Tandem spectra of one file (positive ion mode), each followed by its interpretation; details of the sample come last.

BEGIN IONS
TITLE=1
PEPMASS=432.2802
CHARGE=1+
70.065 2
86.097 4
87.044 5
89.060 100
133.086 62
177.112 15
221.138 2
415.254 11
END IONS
Precursor loses NH3 to 415.254. Likely Nonaethylene glycol, OCCOCCOCCOCCOCCOCCOCCOCCOCCO (C18H38O10, [M+NH4]+). Retention time: 112 s.
Possible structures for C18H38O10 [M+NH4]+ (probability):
0.88 Nonaethylene glycol, OCCOCCOCCOCCOCCOCCOCCOCCOCCO
0.12 other

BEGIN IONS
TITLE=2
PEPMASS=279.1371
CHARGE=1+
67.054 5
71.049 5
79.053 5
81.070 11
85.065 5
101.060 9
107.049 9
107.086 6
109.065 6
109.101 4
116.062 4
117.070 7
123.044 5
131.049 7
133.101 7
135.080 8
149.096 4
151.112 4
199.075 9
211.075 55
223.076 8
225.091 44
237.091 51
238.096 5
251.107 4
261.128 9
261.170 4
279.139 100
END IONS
Precursor loses H2O to 261.128, C3H6 to 237.091, C4H8 to 223.076, C5H8 to 211.075. Main product ions: 237.091 C16H13O2+, 225.091 C15H13O2+, 211.075 C14H11O2+, 81.070 C6H9+. [M+H]+ of C19H18O2; a weak lead is Oc1ccc2cc1Oc1ccc(cc1)CCC=CC=CC2 or something close to it. Retention time: 121 s.
Possible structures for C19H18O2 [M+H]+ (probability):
0.41 Oc1ccc2cc1Oc1ccc(cc1)CCC=CC=CC2
0.03 Oc1ccc2cc1-c1cc(ccc1O)CCC=CC=CC2
0.56 other

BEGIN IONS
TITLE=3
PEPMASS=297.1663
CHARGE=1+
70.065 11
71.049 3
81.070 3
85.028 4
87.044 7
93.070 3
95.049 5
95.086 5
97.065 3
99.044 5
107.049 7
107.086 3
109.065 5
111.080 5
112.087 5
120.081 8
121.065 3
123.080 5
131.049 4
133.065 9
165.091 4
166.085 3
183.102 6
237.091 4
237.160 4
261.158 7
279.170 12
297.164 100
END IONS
Low-mass fragments fit 99.044 C5H7O2+, 87.044 C4H7O2+, 70.065 C4H8N+. Often a marker: 70.065 (proline immonium); isomers are possible. No confident formula. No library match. Retention time: 115 s.

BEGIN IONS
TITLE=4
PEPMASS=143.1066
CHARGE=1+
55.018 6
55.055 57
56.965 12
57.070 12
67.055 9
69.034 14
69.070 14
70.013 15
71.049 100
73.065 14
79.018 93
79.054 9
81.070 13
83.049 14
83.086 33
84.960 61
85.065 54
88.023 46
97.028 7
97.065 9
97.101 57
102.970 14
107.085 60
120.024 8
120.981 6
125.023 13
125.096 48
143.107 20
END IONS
Precursor loses H2O to 125.096, 2 H2O to 107.085, CH2O2 to 97.101, C2H4O2 to 83.086. C8H15O2+; most likely C8H14O2 as [M+H]+. No structure assigned. Retention time: 113 s.

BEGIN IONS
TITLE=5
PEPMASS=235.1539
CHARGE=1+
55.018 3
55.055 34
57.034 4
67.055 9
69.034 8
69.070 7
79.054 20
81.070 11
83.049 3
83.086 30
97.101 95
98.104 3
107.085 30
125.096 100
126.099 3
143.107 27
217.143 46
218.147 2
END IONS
Precursor loses H2O to 217.143. A weak lead: MG 8:0;O, C11H22O5, [M+H]+. Retention time: 120 s.

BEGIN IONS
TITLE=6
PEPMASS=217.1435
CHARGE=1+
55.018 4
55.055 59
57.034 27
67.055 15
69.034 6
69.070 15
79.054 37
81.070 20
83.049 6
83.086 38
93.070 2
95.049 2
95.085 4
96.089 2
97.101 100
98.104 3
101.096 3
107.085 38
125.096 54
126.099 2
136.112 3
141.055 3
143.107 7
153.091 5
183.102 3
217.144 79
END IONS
A weak lead: MG 8:0;O, C11H22O5, [M+H-H2O]+. Retention time: 113 s.

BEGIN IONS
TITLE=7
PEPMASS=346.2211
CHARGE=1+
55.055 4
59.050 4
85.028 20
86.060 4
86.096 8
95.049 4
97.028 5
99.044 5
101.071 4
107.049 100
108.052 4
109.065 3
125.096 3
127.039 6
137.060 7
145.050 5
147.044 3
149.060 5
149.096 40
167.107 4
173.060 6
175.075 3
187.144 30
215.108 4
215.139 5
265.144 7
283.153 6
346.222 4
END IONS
C17H32NO6+; most likely C17H28O6 as [M+NH4]+. No structure assigned. A better scan would help confirm this. Retention time: 113 s.

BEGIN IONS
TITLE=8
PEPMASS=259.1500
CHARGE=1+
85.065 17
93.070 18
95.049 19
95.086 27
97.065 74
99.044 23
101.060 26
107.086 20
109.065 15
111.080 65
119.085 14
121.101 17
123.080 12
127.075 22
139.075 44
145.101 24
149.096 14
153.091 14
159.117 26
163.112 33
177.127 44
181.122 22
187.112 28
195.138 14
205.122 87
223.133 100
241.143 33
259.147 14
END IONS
Low-mass fragments fit 159.117 C12H15+, 145.101 C11H13+, 95.086 C7H11+. No confident formula. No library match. Retention time: 112 s.

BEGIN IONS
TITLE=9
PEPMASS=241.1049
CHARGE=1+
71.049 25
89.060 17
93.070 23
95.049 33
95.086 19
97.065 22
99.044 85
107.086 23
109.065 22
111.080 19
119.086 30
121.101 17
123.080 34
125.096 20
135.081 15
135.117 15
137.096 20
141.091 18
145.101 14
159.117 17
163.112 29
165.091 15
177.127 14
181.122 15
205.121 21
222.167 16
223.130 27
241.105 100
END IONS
Low-mass fragments fit 99.044 C5H7O2+, 97.065 C6H9O+, 71.049 C4H7O+. No confident formula. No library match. Retention time: 119 s.

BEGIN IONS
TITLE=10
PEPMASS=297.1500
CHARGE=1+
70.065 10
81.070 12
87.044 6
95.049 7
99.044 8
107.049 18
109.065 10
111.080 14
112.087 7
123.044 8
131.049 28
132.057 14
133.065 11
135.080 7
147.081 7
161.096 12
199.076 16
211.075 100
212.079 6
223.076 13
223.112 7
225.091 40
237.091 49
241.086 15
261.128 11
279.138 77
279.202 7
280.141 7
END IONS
Low-mass fragments fit 111.080 C7H11O+, 107.049 C7H7O+, 81.070 C6H9+. No confident formula. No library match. Retention time: 121 s.

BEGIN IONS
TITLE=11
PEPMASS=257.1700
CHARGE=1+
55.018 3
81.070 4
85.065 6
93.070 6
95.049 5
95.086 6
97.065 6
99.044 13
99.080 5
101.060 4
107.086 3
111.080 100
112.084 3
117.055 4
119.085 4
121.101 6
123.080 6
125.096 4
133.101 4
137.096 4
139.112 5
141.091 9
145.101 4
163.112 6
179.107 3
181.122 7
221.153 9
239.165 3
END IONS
Low-mass fragments fit 123.080 C8H11O+, 111.080 C7H11O+, 85.065 C5H9O+. No confident formula. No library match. Retention time: 119 s.

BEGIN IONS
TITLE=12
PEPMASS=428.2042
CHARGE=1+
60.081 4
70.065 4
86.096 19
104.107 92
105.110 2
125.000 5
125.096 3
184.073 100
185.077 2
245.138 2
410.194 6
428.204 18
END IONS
Probably LPC 9:1;O2, C17H34NO9P, as [M+H]+. Retention time: 117 s.

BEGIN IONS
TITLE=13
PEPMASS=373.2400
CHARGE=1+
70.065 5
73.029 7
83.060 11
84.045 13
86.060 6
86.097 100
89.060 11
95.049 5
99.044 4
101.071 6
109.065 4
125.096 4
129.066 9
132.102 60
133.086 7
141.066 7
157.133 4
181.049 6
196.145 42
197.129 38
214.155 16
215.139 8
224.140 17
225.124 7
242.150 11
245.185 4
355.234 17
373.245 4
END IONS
Low-mass fragments fit 132.102 C6H14NO2+, 86.097 C5H12N+, 84.045 C4H6NO+. Often a marker: 86.097 (leucine or isoleucine immonium); isomers are possible. No confident formula. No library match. Retention time: 117 s.

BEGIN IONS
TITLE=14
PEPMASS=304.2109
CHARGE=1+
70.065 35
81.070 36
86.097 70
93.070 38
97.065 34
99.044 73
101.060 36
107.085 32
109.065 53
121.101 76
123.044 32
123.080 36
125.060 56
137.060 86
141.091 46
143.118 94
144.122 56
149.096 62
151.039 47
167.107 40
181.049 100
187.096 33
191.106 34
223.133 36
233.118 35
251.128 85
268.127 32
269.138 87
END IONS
Tentative composition C15H30NO5+. A better scan would help confirm this. Retention time: 116 s.

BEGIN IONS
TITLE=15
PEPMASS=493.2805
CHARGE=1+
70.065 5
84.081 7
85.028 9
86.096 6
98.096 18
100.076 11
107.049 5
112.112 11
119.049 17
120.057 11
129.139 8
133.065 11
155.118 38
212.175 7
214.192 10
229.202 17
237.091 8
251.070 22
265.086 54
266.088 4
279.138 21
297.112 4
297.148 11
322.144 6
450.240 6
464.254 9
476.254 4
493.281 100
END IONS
Main product ions: 279.138 C19H19O2+, 265.086 C17H13O3+, 251.070 C16H11O3+, 155.118 C8H15N2O+, 119.049 C8H7O+, 98.096 C6H12N+. [M+H]+ of C28H36N4O4; a weak lead is O=C1C2c3cc(ccc3OC2c2ccc(O)cc2)C2CC(O)=NCCCN1CCCCNCCCN2 or something close to it. Retention time: 116 s.
Possible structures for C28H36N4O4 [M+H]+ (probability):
0.35 O=C1C2c3cc(ccc3OC2c2ccc(O)cc2)C2CC(O)=NCCCN1CCCCNCCCN2
0.12 O=C1CC2NCCCNCCCCN(CCCN1)C(=O)C=Cc1ccc(O)c(c1)Oc1ccc2cc1
0.11 O=C1CC2NCCCNCCCCN(CCCN1)C(=O)C1c3c(cccc32)OC1c1ccc(O)cc1
0.06 O=C1CC2NCCCCNCCCN(CCCN1)C(=O)C1c3cc2ccc3OC1c1ccc(O)cc1
0.36 other

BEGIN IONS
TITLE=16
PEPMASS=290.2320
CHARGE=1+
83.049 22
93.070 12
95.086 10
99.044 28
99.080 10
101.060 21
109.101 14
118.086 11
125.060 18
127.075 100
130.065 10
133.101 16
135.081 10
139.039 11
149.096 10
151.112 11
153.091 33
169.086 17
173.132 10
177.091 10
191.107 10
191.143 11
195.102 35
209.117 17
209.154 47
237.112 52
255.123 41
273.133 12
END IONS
Tentative composition C15H32NO4+. Retention time: 116 s.

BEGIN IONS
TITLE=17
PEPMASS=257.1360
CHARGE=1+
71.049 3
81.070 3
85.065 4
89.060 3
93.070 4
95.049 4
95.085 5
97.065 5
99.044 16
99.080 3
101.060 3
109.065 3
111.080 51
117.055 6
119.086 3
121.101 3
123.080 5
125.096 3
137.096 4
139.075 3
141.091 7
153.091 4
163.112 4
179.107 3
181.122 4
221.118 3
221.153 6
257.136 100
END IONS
C11H22NaO5+; most likely C11H22O5 as [M+Na]+. No structure assigned. This ion alone may not settle the call. Retention time: 119 s.

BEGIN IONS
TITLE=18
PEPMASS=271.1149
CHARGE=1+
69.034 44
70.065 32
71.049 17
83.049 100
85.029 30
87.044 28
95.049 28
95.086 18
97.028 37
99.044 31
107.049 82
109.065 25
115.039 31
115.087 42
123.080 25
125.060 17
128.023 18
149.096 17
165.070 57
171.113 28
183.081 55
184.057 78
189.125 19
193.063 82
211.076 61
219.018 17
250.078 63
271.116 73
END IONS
Low-mass fragments fit 107.049 C7H7O+, 83.049 C5H7O+, 69.034 C4H5O+. No confident formula. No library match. Retention time: 114 s.

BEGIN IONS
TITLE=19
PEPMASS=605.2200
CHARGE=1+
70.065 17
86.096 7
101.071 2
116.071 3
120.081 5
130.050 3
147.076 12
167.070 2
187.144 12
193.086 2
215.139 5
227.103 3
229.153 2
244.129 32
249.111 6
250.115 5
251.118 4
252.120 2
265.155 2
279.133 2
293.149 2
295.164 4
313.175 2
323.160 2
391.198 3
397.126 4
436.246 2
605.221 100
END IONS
Low-mass fragments fit 147.076 C5H11N2O3+, 86.096 C5H12N+, 70.065 C4H8N+. Often a marker: 86.096 (leucine or isoleucine immonium), 70.065 (proline immonium); isomers are possible. No confident formula. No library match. Retention time: 120 s.

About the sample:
Source given for the study: environmental samples
Acquired on: Q Exactive
Preparation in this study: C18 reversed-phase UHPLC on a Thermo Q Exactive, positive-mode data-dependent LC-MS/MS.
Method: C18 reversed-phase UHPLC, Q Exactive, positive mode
Dataset: EMP 500 Metabolomics
